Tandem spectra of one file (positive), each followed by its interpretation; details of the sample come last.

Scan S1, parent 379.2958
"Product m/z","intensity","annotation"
"81.0715","0.05",""
"93.0715","0.03",""
"95.0871","0.07",""
"97.0664","0.02",""
"109.1016","0.05","C8H13+"
"113.0600","0.02","C6H9O2+"
"119.0858","0.02","C9H11+"
"121.1014","0.02","C9H13+"
"133.1013","0.02","C10H13+"
"194.1176","0.02","C11H16NO2+"
"227.1795","0.03",""
"245.1900","0.04","C17H25O+"
"255.1744","0.03",""
"263.2010","0.02","C17H27O2+"
"344.2583","0.14","C22H34NO2+ (loss of H2O + NH3)"
"361.2847","0.18","C22H37N2O2+ (loss of H2O)"
"362.2689","0.16","C22H36NO3+ (loss of NH3)"
"379.2951","1.00","C22H39N2O3+ precursor"
Result: Composition C22H39N2O3+; not identified further. A better scan would help confirm this. (p = 0.93). RT = 395 s

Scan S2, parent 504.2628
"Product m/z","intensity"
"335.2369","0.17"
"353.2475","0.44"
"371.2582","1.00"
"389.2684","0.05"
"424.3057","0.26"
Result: Tentative composition C24H42NO8S+. RT = 368 s

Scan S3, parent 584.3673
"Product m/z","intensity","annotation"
"81.0705","0.32","C6H9+"
"85.0291","0.31","C4H5O2+"
"91.0395","0.21","C3H7O3+"
"93.0552","0.36","C3H9O3+"
"97.0290","0.21","C5H5O2+"
"99.0810","0.17","C6H11O+"
"123.1171","0.32","C9H15+"
"125.0964","0.20","C8H13O+"
"127.0393","0.26","C6H7O3+"
"145.0498","0.31","C6H9O4+"
"151.1118","0.21","C10H15O+"
"161.1325","0.16","C12H17+"
"163.0602","0.29","C6H11O5+"
"173.1176","0.26","C9H17O3+"
"189.1123","0.36","C9H17O4+"
"195.1378","0.19","C12H19O2+"
"277.2163","1.00","C18H29O2+"
"295.2269","0.38","C18H31O3+"
Result: Ion C27H54NO12+, likely [M+NH4]+ of C27H50O12; structure open. (p = 0.74). RT = 350 s

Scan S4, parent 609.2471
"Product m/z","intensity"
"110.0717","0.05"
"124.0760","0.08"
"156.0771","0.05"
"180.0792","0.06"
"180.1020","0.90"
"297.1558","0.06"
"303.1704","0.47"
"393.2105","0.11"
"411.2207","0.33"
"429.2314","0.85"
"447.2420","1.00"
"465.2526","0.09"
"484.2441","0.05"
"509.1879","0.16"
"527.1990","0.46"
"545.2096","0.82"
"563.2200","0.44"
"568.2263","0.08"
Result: Low-mass fragments fit 156.0771 C6H10N3O2+, 124.0760 C7H10NO+. RT = 360 s

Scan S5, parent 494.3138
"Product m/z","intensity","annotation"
"81.0705","0.22","C6H9+"
"97.1017","0.39","C7H13+"
"109.1015","0.19","C8H13+"
"110.0717","0.62",""
"117.0550","0.18","C5H9O3+"
"125.0964","0.54","C8H13O+"
"136.0760","0.66","C8H10NO+"
"152.0819","0.25",""
"165.0547","0.58","C9H9O3+"
"182.0813","1.00","C9H12NO3+"
"189.1124","0.42","C9H17O4+"
"198.0877","0.18",""
"277.2166","0.20","C18H29O2+"
"395.2573","0.18","C26H35O3+ (loss of CH9NO4)"
"406.3068","0.47","C25H42O4+•"
"412.2849","0.24","C26H38NO3+ (loss of CH6O4)"
"448.3165","0.25",""
"452.3122","0.21","C26H44O6+•"
Result: Ion C27H44NO7+, likely [M+H]+ of C27H43NO7; structure open. Class: Carboxylic acids and derivatives. A better scan would help confirm this. (p = 0.88). RT = 392 s

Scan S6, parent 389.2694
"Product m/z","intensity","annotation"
"95.0861","0.20","C7H11+"
"107.0859","0.18","C8H11+"
"133.1013","0.16","C10H13+"
"145.1012","0.20","C11H13+"
"157.1012","0.15","C12H13+"
"159.1169","0.18","C12H15+"
"185.1326","0.16","C14H17+"
"197.1326","0.14","C15H17+"
"199.1483","0.21","C15H19+"
"211.1482","0.16","C16H19+"
"213.1638","0.24","C16H21+"
"227.1448","0.16",""
"227.1793","0.68","C17H23+"
"325.2525","0.21","C23H33O+ (loss of CH2O2 + H2O)"
"335.2371","0.27","C24H31O+ (loss of 3 H2O)"
"353.2476","1.00","C24H33O2+ (loss of 2 H2O)"
"371.2583","0.86","C24H35O3+ (loss of H2O)"
"389.2716","0.15","C24H37O4+ precursor"
Result: Composition C24H37O4+; not identified further. A better scan would help confirm this. (p = 0.90). RT = 364 s

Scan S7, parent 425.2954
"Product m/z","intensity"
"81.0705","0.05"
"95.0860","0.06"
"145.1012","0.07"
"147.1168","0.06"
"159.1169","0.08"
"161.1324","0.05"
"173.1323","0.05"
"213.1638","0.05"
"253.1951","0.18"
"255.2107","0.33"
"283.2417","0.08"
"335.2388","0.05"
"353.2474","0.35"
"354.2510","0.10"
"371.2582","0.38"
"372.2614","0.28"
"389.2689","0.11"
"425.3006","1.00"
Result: Low-mass fragments fit 173.1323 C13H17+, 161.1324 C12H17+, 159.1169 C12H15+, 147.1168 C11H15+, 145.1012 C11H13+, 95.0860 C7H11+, 81.0705 C6H9+. RT = 369 s

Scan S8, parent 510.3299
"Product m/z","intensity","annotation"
"81.0694","0.20","C6H9+"
"97.1005","0.20","C7H13+"
"99.0797","0.20","C6H11O+"
"110.0716","0.22",""
"125.0963","0.29","C8H13O+"
"149.1326","0.14","C11H17+"
"151.1118","0.25","C10H15O+"
"161.1325","0.17","C12H17+"
"163.1117","0.14","C11H15O+"
"173.1163","0.18",""
"179.1430","0.16","C12H19O+"
"189.1122","0.40","C9H17O4+"
"195.1380","0.30","C12H19O2+"
"198.0874","0.32",""
"213.1481","0.17","C12H21O3+"
"277.2162","1.00","C18H29O2+"
"295.2268","0.27",""
"510.3224","0.32","C24H48NO10+ precursor"
Result: Ion C24H48NO10+, likely [M+NH4]+ of C24H44O10; structure open. (p = 0.87). RT = 355 s

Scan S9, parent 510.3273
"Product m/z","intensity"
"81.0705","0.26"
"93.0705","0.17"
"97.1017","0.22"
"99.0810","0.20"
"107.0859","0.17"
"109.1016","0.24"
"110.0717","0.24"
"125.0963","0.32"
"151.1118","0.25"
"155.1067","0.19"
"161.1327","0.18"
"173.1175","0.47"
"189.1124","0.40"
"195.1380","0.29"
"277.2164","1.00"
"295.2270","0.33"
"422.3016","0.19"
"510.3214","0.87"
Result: Low-mass fragments fit 173.1175 C9H17O3+, 161.1327 C12H17+, 151.1118 C10H15O+, 125.0963 C8H13O+, 109.1016 C8H13+, 107.0859 C8H11+, 99.0810 C6H11O+, 97.1017 C7H13+, 93.0705 C7H9+, 81.0705 C6H9+. RT = 351 s

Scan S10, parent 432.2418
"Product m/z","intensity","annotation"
"99.0810","0.15","C6H11O+"
"100.0763","0.17","C5H10NO+"
"109.1015","0.15","C8H13+"
"118.0866","0.91","C5H12NO2+"
"139.1118","0.34","C9H15O+"
"146.0271","0.43","C5H8NO2S+"
"151.1119","0.21","C10H15O+"
"216.1053","0.18","C10H18NO2S+"
"242.1210","0.53","C12H20NO2S+"
"254.1212","0.15","C13H20NO2S+"
"276.1264","0.39","C12H22NO4S+"
"293.2110","1.00","C18H29O3+"
"300.1263","0.56","C14H22NO4S+"
"316.1575","0.15","C15H26NO4S+"
"396.2215","0.24","C21H34NO4S+ (loss of 2 H2O)"
"414.2324","0.78","C21H36NO5S+ (loss of H2O)"
"414.2836","0.17",""
"432.2368","0.42",""
Result: Ion C21H38NO6S+, likely [M+H]+ of C21H37NO6S; structure open. A better scan would help confirm this. (p = 0.77). RT = 369 s.
Ranked candidates for C21H37NO6S [M+H]+: CCCCCC(O)C(C=CC(=O)CCCCCCCC(=O)O)SCC(N)C(=O)O (in silico), p=0.09 | CCCCCC1OC1C(CC(=O)CCCCCCCC(=O)O)SCC(N)C(=O)O (in silico), p=0.05 | something else, p=0.86

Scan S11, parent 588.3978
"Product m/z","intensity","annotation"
"87.0446","0.08","C4H7O2+"
"103.0394","1.00","C4H7O3+"
"107.0707","0.05","C4H11O3+"
"119.0705","0.10","C5H11O3+"
"147.0652","0.35","C6H11O4+"
"205.1071","0.14","C9H17O5+"
Result: Tentative composition C27H58NO12+. (p = 0.50). RT = 384 s

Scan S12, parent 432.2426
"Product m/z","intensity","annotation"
"100.0220","0.22","C4H6NS+"
"146.0271","1.00","C5H8NO2S+"
"228.1051","0.11","C11H18NO2S+"
"293.2108","0.08","C18H29O3+"
"414.2310","0.06","C21H36NO5S+ (loss of H2O)"
"432.2404","0.15","C21H38NO6S+ precursor"
Result: Ion C21H38NO6S+, likely [M+H]+ of C21H37NO6S; structure open. A better scan would help confirm this. (p = 0.82). RT = 387 s.
Ranked candidates for C21H37NO6S [M+H]+: CCCCCC(O)C(C=CC(=O)CCCCCCCC(=O)O)SCC(N)C(=O)O (in silico), p=0.10 | CCCCCC1OC1C(CC(=O)CCCCCCCC(=O)O)SCC(N)C(=O)O (in silico), p=0.06 | something else, p=0.84

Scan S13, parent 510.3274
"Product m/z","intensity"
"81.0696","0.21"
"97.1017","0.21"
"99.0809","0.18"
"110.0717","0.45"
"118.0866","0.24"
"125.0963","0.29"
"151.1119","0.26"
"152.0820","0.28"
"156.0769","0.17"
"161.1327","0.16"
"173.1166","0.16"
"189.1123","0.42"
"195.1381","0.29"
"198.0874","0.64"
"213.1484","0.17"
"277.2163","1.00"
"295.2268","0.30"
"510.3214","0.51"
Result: Low-mass fragments fit 161.1327 C12H17+, 156.0769 C6H10N3O2+, 152.0820 C7H10N3O+, 151.1119 C10H15O+, 125.0963 C8H13O+, 118.0866 C5H12NO2+, 99.0809 C6H11O+, 97.1017 C7H13+, 81.0696 C6H9+. RT = 356 s

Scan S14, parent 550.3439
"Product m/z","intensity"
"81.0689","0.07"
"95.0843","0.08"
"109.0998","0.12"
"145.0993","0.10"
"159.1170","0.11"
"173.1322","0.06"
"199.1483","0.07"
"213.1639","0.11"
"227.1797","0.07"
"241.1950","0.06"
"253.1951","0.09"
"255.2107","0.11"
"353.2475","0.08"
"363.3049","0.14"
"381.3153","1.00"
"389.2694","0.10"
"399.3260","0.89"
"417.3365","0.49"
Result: Ion C27H52NO8S+, likely [M+NH4]+ of C27H48O8S; structure open. RT = 392 s

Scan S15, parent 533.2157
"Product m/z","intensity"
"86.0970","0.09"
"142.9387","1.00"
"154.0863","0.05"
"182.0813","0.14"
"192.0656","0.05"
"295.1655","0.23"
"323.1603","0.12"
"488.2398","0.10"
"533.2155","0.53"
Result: Low-mass fragments fit 154.0863 C8H12NO2+, 86.0970 C5H12N+. RT = 366 s

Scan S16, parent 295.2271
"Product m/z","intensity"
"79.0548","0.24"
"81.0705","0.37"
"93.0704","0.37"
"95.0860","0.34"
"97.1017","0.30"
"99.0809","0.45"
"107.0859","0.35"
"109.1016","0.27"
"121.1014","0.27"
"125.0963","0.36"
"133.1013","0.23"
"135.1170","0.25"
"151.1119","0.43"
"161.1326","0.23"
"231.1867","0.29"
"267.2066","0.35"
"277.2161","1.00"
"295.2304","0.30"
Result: Losses from the precursor: H2O to 277.2161. Low-mass fragments fit 161.1326 C12H17+, 151.1119 C10H15O+, 135.1170 C10H15+, 133.1013 C10H13+, 125.0963 C8H13O+, 121.1014 C9H13+, 109.1016 C8H13+, 107.0859 C8H11+, 99.0809 C6H11O+, 97.1017 C7H13+, 95.0860 C7H11+, 93.0704 C7H9+, 81.0705 C6H9+, 79.0548 C6H7+. RT = 360 s

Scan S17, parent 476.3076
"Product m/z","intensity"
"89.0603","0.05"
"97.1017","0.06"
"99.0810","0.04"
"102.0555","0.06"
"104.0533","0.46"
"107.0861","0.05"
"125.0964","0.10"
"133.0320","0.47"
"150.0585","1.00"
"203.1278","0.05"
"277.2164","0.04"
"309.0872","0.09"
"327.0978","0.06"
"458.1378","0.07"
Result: Low-mass fragments fit 125.0964 C8H13O+, 107.0861 C8H11+, 102.0555 C4H8NO2+, 97.1017 C7H13+, 89.0603 C4H9O2+. RT = 359 s

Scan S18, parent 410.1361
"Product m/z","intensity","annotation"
"155.1066","0.04",""
"173.1175","0.08",""
"190.1440","0.04",""
"206.0839","0.05",""
"263.0815","1.00","C16H11N2O2+"
"277.2162","0.13",""
"281.0921","0.48","C16H13N2O3+"
"295.2268","0.08",""
"309.0870","0.75","C17H13N2O4+"
"392.1242","0.24","C21H18N3O5+ (loss of H2O)"
"410.1348","0.35","C21H20N3O6+ precursor"
Result: Ion C21H20N3O6+, likely [M+H]+ of C21H19N3O6; structure open. (p = 0.77). RT = 354 s.
Ranked candidates for C21H19N3O6 [M+H]+: CC(O)C(NC(=O)c1cc2c([nH]c3ccccc32)c(-c2ccc(CO)o2)n1)C(=O)O (in silico), p=0.15 | something else, p=0.85

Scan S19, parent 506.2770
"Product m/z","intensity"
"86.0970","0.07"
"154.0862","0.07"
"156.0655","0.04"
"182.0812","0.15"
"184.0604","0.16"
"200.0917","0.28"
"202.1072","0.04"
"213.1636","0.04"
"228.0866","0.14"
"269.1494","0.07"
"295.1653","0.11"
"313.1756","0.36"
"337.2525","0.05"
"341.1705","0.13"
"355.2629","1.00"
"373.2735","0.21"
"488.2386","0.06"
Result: Tentative composition C24H44NO8S+. RT = 394 s

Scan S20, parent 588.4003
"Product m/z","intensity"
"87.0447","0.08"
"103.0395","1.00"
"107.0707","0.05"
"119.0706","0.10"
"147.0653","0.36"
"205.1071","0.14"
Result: Low-mass fragments fit 119.0706 C5H11O3+, 103.0395 C4H7O3+, 87.0447 C4H7O2+. Candidate ion formulas, none certain: C33H54N3O6+, score 0.33. RT = 388 s

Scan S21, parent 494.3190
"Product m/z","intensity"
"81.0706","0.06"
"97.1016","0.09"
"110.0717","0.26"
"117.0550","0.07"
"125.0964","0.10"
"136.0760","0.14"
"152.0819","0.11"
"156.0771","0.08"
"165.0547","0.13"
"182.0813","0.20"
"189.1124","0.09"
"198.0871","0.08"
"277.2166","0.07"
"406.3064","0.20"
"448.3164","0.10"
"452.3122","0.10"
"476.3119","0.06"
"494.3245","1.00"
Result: Low-mass fragments fit 156.0771 C6H10N3O2+, 152.0819 C7H10N3O+, 136.0760 C8H10NO+, 125.0964 C8H13O+, 117.0550 C5H9O3+, 97.1016 C7H13+, 81.0706 C6H9+. RT = 392 s

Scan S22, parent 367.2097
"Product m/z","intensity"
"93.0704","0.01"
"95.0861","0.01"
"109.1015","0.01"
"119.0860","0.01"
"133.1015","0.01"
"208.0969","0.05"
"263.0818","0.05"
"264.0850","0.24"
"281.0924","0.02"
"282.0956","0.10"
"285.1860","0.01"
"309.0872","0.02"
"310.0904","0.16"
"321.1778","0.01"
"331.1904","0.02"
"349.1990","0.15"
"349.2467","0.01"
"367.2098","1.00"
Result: Tentative composition C18H32NaO6+. RT = 356 s

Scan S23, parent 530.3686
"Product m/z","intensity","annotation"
"109.1017","0.08","C8H13+"
"110.0717","0.18",""
"138.1276","0.06","C9H16N+"
"139.1119","0.09","C9H15O+"
"156.0769","0.28",""
"173.1177","0.07","C9H17O3+"
"184.1333","0.17","C10H18NO2+"
"202.1440","0.31","C10H20NO3+"
"208.1334","0.10","C12H18NO2+"
"226.1441","0.17","C12H20NO3+"
"244.1543","0.26","C12H22NO4+"
"293.2104","0.06","C18H29O3+"
"322.2370","0.09","C19H32NO3+"
"340.2482","0.08","C19H34NO4+"
"342.2654","0.07","C19H36NO4+"
"494.3429","0.15",""
"512.3575","0.29","C28H50NO7+ (loss of H2O)"
"530.3698","1.00","C28H52NO8+ precursor"
Result: Tentative composition C28H52NO8+. A better scan would help confirm this. (p = 0.67). RT = 395 s

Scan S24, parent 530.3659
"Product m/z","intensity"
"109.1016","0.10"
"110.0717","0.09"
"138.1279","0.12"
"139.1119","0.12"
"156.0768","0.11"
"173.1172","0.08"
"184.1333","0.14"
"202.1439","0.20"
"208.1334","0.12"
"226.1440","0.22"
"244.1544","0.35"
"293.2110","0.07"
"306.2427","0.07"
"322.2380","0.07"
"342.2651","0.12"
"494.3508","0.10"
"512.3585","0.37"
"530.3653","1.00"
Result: Low-mass fragments fit 156.0768 C6H10N3O2+, 139.1119 C9H15O+, 138.1279 C9H16N+, 110.0717 C5H8N3+, 109.1016 C8H13+. RT = 395 s

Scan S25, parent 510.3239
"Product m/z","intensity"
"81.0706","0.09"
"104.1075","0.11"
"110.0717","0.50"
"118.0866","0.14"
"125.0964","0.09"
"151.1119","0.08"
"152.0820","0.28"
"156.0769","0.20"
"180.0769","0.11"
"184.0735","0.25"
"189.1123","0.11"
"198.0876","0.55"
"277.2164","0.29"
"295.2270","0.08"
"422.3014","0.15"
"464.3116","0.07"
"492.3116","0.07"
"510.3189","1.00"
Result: Low-mass fragments fit 156.0769 C6H10N3O2+, 152.0820 C7H10N3O+, 151.1119 C10H15O+, 125.0964 C8H13O+, 118.0866 C5H12NO2+, 104.1075 C5H14NO+, 81.0706 C6H9+. RT = 360 s

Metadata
Organism: Mus musculus
MS platform: Q Exactive
Study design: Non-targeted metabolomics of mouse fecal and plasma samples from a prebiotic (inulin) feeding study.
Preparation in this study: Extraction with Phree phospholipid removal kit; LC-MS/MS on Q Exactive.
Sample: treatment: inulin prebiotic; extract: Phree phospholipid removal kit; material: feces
Project: Plasma and Fecal Samples
